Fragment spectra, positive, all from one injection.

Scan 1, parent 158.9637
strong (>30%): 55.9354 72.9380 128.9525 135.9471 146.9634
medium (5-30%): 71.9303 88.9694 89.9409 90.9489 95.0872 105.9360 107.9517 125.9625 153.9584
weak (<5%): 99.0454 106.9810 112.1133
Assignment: Reads as inorganic or metal-containing ion. Eluted at 4.7 min.

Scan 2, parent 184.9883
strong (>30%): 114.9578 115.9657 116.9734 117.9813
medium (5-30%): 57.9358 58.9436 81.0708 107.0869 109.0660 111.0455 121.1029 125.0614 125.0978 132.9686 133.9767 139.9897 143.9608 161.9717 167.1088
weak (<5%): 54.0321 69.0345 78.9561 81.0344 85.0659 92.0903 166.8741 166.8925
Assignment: Reads as inorganic or metal-containing ion. Eluted at 4.7 min.

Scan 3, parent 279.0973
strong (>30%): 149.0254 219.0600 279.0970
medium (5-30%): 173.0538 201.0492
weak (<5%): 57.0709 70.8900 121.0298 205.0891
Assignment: Precursor loses C6H6 to 201.0492. Small ions: 57.0709 C4H9+. Formula: undetermined. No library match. Eluted at 4.7 min.

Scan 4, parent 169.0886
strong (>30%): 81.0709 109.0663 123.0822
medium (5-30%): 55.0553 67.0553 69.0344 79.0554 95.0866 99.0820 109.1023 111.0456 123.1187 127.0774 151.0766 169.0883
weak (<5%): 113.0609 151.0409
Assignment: Precursor loses C2H2O to 127.0774, CH2O2 to 123.0822, C2H4O2 to 109.0663. Small ions: 127.0774 C7H11O2+, 123.0822 C8H11O+, 109.1023 C8H13+, 95.0866 C7H11+, 81.0709 C6H9+, 79.0554 C6H7+, 67.0553 C5H7+, 55.0553 C4H7+. Formula: undetermined. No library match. Eluted at 4.7 min.

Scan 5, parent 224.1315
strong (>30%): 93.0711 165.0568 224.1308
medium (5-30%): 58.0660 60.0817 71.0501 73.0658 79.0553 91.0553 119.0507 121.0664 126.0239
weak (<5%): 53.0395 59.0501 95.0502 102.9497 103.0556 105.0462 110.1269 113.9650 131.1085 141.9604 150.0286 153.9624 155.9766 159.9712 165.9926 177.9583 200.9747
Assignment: Tentative composition C12H18NO3+. This scan alone may not settle the call. Eluted at 4.7 min.
Peaks: 53.0395 = C4H5+ loss of C8H13NO3 | 58.0660 = C3H8N+ loss of C9H10O3 | 59.0501 = C3H7O+ loss of C9H11NO2 | 60.0817 = C3H10N+ loss of C9H8O3 | 71.0501 = C4H7O+ loss of C8H11NO2 | 73.0658 = C4H9O+ loss of C8H9NO2 | 79.0553 = C6H7+ loss of C6H11NO3 | 91.0553 = C7H7+ loss of C5H11NO3 | 93.0711 = C7H9+ loss of C5H9NO3 | 95.0502 = C6H7O+ loss of C6H11NO2 | 103.0556 = C8H7+ loss of C4H11NO3 | 119.0507 = C8H7O+ loss of C4H11NO2 | 121.0664 = C8H9O+ loss of C4H9NO2 | 131.1085 = C7H15O2+ loss of C5H3NO | 165.0568 = C9H9O3+ loss of C3H9N | 224.1308 = C12H18NO3+ (precursor)

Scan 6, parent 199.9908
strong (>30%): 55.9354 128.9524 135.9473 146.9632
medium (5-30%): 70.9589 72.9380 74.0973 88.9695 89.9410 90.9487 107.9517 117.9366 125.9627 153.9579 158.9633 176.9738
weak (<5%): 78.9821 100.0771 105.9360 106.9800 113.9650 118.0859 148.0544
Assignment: Reads as inorganic or metal-containing ion. Eluted at 4.7 min.

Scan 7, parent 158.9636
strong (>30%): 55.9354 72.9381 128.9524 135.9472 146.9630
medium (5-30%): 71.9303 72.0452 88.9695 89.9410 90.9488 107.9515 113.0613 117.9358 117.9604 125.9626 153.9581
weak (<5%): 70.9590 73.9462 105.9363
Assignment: Reads as inorganic or metal-containing ion. Eluted at 4.7 min.

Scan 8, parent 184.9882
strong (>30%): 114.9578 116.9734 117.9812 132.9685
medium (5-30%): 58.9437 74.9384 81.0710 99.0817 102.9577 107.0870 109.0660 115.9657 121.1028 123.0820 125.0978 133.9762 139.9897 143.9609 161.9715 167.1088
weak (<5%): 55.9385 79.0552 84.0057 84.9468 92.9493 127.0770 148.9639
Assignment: Reads as inorganic or metal-containing ion. Eluted at 4.7 min.

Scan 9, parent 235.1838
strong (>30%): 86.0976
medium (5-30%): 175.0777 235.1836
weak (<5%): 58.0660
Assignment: Ion C14H23N2O+, likely [M+H]+ of C14H22N2O; structure open. This scan alone may not settle the call. Eluted at 4.7 min.
Peaks: 86.0976 = C5H12N+ loss of C9H11NO

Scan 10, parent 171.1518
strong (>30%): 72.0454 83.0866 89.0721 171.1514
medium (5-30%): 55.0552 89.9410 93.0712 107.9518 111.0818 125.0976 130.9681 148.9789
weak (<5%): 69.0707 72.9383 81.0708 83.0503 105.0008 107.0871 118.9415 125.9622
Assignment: Small ions: 89.0721 C3H9N2O+, 83.0866 C6H11+, 72.0454 C3H6NO+, 55.0552 C4H7+. Formula: undetermined. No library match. Eluted at 4.8 min.

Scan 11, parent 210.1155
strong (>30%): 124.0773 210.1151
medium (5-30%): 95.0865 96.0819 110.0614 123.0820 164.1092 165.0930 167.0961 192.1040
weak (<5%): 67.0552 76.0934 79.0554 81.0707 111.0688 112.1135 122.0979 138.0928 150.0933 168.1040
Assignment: Tentative composition C11H16NO3+. This scan alone may not settle the call. Eluted at 4.8 min.
Peaks: 95.0865 = C7H11+ loss of C4H5NO3 | 96.0819 = C6H10N+ loss of C5H6O3 | 110.0614 = C6H8NO+ loss of C5H8O2 | 123.0820 = C8H11O+ loss of C3H5NO2 | 124.0773 = C7H10NO+ loss of C4H6O2 | 165.0930 = C10H13O2+ loss of CH3NO | 192.1040 = C11H14NO2+ loss of H2O | 210.1151 = C11H16NO3+ (precursor)

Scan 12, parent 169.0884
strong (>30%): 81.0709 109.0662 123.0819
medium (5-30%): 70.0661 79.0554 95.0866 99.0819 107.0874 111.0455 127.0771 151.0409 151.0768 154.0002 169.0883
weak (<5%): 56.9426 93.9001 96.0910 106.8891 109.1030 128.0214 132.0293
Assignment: Ion C9H13O3+, likely [M+H]+ of C9H12O3; structure open. Eluted at 4.8 min.
Peaks: 79.0554 = C6H7+ loss of C3H6O3 | 81.0709 = C6H9+ loss of C3H4O3 | 95.0866 = C7H11+ loss of C2H2O3 | 99.0819 = C6H11O+ loss of C3H2O2 | 107.0874 = C8H11+ loss of CH2O3 | 109.0662 = C7H9O+ loss of C2H4O2 | 111.0455 = C6H7O2+ loss of C3H6O | 123.0819 = C8H11O+ loss of CH2O2 | 127.0771 = C7H11O2+ loss of C2H2O | 151.0768 = C9H11O2+ loss of H2O

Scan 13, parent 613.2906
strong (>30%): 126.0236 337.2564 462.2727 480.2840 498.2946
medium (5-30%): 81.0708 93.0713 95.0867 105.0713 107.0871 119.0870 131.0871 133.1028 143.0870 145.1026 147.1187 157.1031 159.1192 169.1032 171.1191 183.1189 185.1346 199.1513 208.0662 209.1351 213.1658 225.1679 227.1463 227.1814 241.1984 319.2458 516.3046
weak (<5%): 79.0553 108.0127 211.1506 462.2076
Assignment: [M+NH4]+ of C26H45NO10S2; a weak lead is 3-Sulfocholyltaurine, CC(CCC(=O)NCCS(=O)(=O)O)C1CCC2C3C(O)CC4CC(OS(=O)(=O)O)CCC4(C)C3CC(O)C12C or something close to it. Eluted at 4.8 min.
Peaks: 79.0553 = C6H7+ | 81.0708 = C6H9+ | 93.0713 = C7H9+ | 95.0867 = C7H11+ | 105.0713 = C8H9+ | 107.0871 = C8H11+ | 108.0127 = C2H6NO2S+ | 119.0870 = C9H11+ | 126.0236 = C2H8NO3S+ | 131.0871 = C10H11+ | 133.1028 = C10H13+ | 143.0870 = C11H11+ | 145.1026 = C11H13+ | 159.1192 = C9H19S+ | 199.1513 = C12H23S+ | 225.1679 = C14H25S+ | 227.1463 = C13H23OS+ | 241.1984 = C15H29S+ | 498.2946 = C23H48NO6S2+ loss of C3HNO4
Possible structures for C26H45NO10S2 [M+NH4]+ (probability): 3-Sulfocholyltaurine, CC(CCC(=O)NCCS(=O)(=O)O)C1CCC2C3C(O)CC4CC(OS(=O)(=O)O)CCC4(C)C3CC(O)C12C: 26% | CC(CCC(=O)NCCS(=O)(=O)O)C1CCC2C3C(OS(=O)(=O)O)CC4CC(O)CCC4(C)C3CC(O)C12C: 16% | other: 58%

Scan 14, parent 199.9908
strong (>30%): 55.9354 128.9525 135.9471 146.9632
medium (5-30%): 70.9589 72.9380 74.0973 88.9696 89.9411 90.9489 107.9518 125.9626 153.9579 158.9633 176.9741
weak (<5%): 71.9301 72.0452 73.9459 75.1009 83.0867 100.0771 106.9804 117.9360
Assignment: Reads as inorganic or metal-containing ion. Eluted at 4.8 min.

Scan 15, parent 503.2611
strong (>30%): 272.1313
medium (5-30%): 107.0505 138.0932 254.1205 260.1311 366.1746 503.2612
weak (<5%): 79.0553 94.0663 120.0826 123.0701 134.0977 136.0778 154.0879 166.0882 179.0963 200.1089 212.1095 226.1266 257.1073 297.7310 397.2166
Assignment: Tentative composition C30H35N2O5+. Eluted at 4.8 min.
Peaks: 107.0505 = C7H7O+ | 138.0932 = C8H12NO+ | 154.0879 = C8H12NO2+ | 254.1205 = C16H16NO2+

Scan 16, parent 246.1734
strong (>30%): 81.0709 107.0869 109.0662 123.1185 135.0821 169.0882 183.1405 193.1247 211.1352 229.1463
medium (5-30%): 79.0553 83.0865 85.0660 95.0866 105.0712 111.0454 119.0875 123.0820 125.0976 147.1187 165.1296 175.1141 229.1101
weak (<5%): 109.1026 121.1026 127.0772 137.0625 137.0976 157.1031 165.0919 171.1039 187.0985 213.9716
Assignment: Tentative composition C12H24NO4+. This ion alone may not settle the call. Eluted at 4.8 min.
Peaks: 79.0553 = C6H7+ loss of C6H17NO4 | 81.0709 = C6H9+ loss of C6H15NO4 | 83.0865 = C6H11+ loss of C6H13NO4 | 85.0660 = C5H9O+ loss of C7H15NO3 | 95.0866 = C7H11+ loss of C5H13NO4 | 105.0712 = C8H9+ loss of C4H15NO4 | 107.0869 = C8H11+ loss of C4H13NO4 | 109.0662 = C7H9O+ loss of C5H15NO3 | 109.1026 = C8H13+ loss of C4H11NO4 | 111.0454 = C6H7O2+ loss of C6H17NO2 | 119.0875 = C9H11+ loss of C3H13NO4 | 123.0820 = C8H11O+ loss of C4H13NO3 | 123.1185 = C9H15+ loss of C3H9NO4 | 125.0976 = C8H13O+ loss of C4H11NO3 | 127.0772 = C7H11O2+ loss of C5H13NO2 | 135.0821 = C9H11O+ loss of C3H13NO3 | 137.0976 = C9H13O+ loss of C3H11NO3 | 147.1187 = C11H15+ loss of CH9NO4 | 165.1296 = C11H17O+ loss of CH7NO3 | 193.1247 = C12H17O2+ loss of 2 H2O + NH3 | 211.1352 = C12H19O3+ loss of H2O + NH3 | 229.1463 = C12H21O4+ loss of NH3

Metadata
Source: Mus musculus
MS platform: Q Exactive
Title: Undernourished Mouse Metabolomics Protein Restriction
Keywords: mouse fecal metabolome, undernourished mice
